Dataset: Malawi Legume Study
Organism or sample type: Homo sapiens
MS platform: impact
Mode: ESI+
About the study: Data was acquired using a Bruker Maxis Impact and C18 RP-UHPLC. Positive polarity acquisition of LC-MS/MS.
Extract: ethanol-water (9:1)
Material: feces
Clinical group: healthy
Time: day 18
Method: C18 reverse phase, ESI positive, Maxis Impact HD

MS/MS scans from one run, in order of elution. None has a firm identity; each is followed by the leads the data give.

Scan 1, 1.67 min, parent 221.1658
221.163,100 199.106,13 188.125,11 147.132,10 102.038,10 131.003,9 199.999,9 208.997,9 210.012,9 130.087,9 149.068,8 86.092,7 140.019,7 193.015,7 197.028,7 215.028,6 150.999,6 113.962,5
Composition C13H21N2O+; not identified further. This scan alone may not settle the call.

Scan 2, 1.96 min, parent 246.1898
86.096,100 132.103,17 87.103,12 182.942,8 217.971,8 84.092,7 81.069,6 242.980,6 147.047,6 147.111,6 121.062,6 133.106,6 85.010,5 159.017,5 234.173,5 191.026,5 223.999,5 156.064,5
No annotation.

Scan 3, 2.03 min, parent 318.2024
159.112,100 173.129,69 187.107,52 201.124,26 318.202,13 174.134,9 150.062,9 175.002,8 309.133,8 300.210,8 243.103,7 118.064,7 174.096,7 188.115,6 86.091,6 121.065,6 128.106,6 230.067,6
Likely formula C14H27N3O5 ([M+H]+, ion C14H28N3O5+). Class: Carboxylic acids and derivatives.
Peaks:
m/z 121.065 C8H9O+ (C6H19N3O4 lost)
m/z 159.112 C7H15N2O2+ (C7H13NO3 lost)
m/z 173.129 C8H17N2O2+ (C6H11NO3 lost)
m/z 187.107 C8H15N2O3+ (C6H13NO2 lost)
m/z 201.124 C9H17N2O3+ (C5H11NO2 lost)
m/z 318.202 C14H28N3O5+ (precursor)

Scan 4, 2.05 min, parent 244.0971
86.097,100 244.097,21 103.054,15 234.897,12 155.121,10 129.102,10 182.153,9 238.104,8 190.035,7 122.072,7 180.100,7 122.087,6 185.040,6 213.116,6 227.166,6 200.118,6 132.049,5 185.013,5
Small ions: 103.054 C8H7+, 86.097 C5H12N+. Commonly read as 86.097 (leucine or isoleucine immonium), though other structures fit. Candidate ion formulas, none certain: C14H14NO3+ (30% of fragment height). If right, neutral C14H13NO3, [M+H]+.

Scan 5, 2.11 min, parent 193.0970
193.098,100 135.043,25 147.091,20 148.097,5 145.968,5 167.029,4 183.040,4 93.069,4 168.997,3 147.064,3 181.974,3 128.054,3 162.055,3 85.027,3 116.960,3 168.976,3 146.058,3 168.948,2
Likely formula C10H12N2O2 ([M+H]+, ion C10H13N2O2+).

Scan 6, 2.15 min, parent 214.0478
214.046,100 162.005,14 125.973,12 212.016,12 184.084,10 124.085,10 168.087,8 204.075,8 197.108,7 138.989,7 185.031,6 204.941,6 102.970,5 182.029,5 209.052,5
Ion formula probably C10H9NNaO3+. Another ion of the same compound would help confirm this.

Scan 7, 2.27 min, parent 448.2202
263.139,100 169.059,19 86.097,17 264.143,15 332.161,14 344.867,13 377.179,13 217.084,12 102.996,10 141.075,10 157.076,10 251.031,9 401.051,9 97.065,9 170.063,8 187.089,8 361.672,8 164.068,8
Small ions: 157.076 C10H9N2+, 97.065 C6H9O+, 86.097 C5H12N+. Commonly read as 86.097 (leucine or isoleucine immonium), though other structures fit.

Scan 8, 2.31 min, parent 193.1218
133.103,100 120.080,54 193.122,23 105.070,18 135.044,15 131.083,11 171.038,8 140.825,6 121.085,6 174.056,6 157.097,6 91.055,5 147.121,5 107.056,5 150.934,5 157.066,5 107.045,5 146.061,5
Small ions: 120.080 C8H10N+, 105.070 C8H9+, 91.055 C7H7+. Commonly read as 120.080 (phenylalanine immonium), though other structures fit.

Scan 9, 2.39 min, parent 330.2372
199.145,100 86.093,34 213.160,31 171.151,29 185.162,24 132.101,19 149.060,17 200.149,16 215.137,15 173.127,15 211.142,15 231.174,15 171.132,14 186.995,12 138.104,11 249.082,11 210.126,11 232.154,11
Composition C16H32N3O4+; not identified further. This scan alone may not settle the call.

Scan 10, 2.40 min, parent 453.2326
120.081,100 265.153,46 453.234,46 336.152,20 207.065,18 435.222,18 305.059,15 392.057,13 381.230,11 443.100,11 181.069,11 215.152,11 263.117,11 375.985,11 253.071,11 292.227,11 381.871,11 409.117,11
Losses from the precursor: H2O to 435.222. Small ions: 120.081 C8H10N+. Commonly read as 120.081 (phenylalanine immonium), though other structures fit.

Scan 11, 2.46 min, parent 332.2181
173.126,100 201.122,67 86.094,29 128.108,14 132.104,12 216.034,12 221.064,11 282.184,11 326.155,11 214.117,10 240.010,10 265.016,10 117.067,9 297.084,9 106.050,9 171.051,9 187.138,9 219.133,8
Ion formula probably C15H30N3O5+. Some main peaks are unassigned, so the spectrum may be mixed.

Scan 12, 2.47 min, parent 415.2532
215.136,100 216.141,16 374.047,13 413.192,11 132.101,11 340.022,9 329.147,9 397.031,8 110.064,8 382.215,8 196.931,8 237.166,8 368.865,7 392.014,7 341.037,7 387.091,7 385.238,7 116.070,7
Ion formula probably C18H39O10+. This scan alone may not settle the call. Some main peaks are unassigned, so the spectrum may be mixed.

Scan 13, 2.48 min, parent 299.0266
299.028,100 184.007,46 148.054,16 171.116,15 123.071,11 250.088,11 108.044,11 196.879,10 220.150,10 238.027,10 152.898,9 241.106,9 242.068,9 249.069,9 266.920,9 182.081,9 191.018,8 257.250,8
Composition C10H11N4O3S2+; not identified further. This scan alone may not settle the call.

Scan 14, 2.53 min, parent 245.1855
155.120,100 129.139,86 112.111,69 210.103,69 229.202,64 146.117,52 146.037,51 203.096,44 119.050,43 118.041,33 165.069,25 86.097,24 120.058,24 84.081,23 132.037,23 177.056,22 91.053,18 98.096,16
Small ions: 129.139 C7H17N2+, 112.111 C7H14N+, 98.096 C6H12N+, 86.097 C5H12N+, 84.081 C5H10N+. Commonly read as 86.097 (leucine or isoleucine immonium), 84.081 (lysine or pipecolate immonium), though other structures fit.

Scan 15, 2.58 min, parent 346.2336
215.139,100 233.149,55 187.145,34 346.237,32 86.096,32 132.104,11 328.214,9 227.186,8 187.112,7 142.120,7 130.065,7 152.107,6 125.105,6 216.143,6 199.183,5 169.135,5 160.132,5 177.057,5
Ion formula probably C16H32N3O5+.
Peaks:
m/z 86.096 C5H12N+
m/z 130.065 C9H8N+
m/z 152.107 C9H14NO+ (C7H18N2O4 lost)
m/z 187.112 C13H15O+ (C3H17N3O4 lost)
m/z 187.145 C9H19N2O2+ (C7H13NO3 lost)
m/z 215.139 C10H19N2O3+ (C6H13NO2 lost)
m/z 233.149 C10H21N2O4+ (C6H11NO lost)
m/z 346.237 C16H32N3O5+ (precursor)
Chance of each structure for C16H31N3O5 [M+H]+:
Ile-Thr-Ile, CCC(C)C(N)C(=O)NC(C(=O)NC(C(=O)O)C(C)CC)C(C)O (6%)
Thr-Leu-Ile, CCC(C)C(NC(=O)C(CC(C)C)NC(=O)C(N)C(C)O)C(=O)O (5%)
Leu-Thr-Leu, CC(C)CC(N)C(=O)NC(C(=O)NC(CC(C)C)C(=O)O)C(C)O (5%)
something else (84%)

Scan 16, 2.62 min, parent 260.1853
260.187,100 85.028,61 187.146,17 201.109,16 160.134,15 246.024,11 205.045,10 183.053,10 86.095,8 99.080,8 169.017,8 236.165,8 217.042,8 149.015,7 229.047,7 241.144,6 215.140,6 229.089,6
Composition C13H26NO4+; not identified further.

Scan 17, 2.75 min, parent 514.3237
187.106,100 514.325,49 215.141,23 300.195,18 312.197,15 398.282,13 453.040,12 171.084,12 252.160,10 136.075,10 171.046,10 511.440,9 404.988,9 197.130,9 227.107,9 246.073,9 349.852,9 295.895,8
Likely formula C24H43N5O7 ([M+H]+, ion C24H44N5O7+). This scan alone may not settle the call.
Peaks:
m/z 136.075 C8H10NO+
m/z 197.130 C10H17N2O2+
m/z 215.141 C13H17N3+•
m/z 227.107 C15H15O2+
m/z 252.160 C14H22NO3+
m/z 514.325 C24H44N5O7+ (precursor)

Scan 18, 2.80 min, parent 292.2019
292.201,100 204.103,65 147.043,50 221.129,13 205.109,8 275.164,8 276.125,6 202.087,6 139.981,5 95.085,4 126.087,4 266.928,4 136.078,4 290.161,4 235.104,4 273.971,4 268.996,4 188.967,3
Likely formula C16H25N3O2 ([M+H]+, ion C16H26N3O2+).

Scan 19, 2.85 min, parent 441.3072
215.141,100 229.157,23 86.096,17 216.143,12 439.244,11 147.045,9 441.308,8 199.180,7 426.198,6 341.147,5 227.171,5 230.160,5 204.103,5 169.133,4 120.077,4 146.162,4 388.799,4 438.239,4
Ion formula probably C22H41N4O5+. This scan alone may not settle the call.
Peaks:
m/z 86.096 C5H12N+
m/z 120.077 C3H10N3O2+
m/z 169.133 C9H17N2O+
m/z 199.180 C11H23N2O+
m/z 215.141 C13H17N3+•
m/z 229.157 C14H19N3+•
m/z 441.308 C22H41N4O5+ (precursor)

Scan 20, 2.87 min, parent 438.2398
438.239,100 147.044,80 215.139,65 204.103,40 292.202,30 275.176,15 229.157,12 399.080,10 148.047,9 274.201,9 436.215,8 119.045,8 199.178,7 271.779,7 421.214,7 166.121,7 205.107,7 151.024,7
Likely Dicoumaroyl Spermidine, O=C(C=Cc1ccc(O)cc1)NCCCCNCCCNC(=O)C=Cc1ccc(O)cc1 (C25H31N3O4, [M+H]+).
Peaks:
m/z 119.045 C3H7N2O3+
m/z 147.044 C9H7O2+ coumaroyl acylium
m/z 166.121 C10H16NO+
m/z 204.103 C12H14NO2+
m/z 215.139 C10H19N2O3+
m/z 275.176 C16H23N2O2+ (C9H9NO2 lost)
m/z 292.202 C16H26N3O2+ (C9H6O2 lost)
m/z 421.214 C25H29N2O4+ (NH3 lost)
m/z 438.239 C25H32N3O4+ (precursor)
Chance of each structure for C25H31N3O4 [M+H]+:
Dicoumaroyl Spermidine, O=C(C=Cc1ccc(O)cc1)NCCCCNCCCNC(=O)C=Cc1ccc(O)cc1 (79%)
O=C1CC(c2ccc(O)cc2)NCCCN(C(=O)C=Cc2ccc(O)cc2)CCCCN1 (5%)
NCCCNCCCCN(C(=O)C=Cc1ccc(O)cc1)C(=O)C=Cc1ccc(O)cc1 (4%)
something else (12%)

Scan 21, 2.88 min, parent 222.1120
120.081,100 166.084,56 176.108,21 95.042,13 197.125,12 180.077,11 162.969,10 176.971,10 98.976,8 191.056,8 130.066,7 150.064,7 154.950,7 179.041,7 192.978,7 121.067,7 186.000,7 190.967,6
Composition C12H16NO3+; not identified further. This scan alone may not settle the call.

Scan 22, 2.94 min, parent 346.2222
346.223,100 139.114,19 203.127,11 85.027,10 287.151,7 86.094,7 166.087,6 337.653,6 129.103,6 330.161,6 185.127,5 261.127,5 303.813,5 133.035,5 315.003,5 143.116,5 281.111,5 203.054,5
Ion formula probably C17H32NO6+. This scan alone may not settle the call.

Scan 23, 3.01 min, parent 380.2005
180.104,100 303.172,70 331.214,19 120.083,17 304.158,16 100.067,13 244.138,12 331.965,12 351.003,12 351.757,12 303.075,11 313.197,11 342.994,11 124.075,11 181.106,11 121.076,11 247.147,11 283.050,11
Small ions: 121.076 C7H9N2+.

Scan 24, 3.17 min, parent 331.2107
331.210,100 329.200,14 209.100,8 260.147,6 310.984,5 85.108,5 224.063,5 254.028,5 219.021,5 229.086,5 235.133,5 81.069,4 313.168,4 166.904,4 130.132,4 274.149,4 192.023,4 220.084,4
Small ions: 81.069 C6H9+.

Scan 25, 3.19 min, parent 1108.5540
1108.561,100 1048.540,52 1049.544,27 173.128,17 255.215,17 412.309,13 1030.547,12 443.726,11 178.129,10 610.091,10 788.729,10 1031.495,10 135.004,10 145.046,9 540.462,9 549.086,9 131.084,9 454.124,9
Ion formula probably C52H86NO24+. This scan alone may not settle the call.
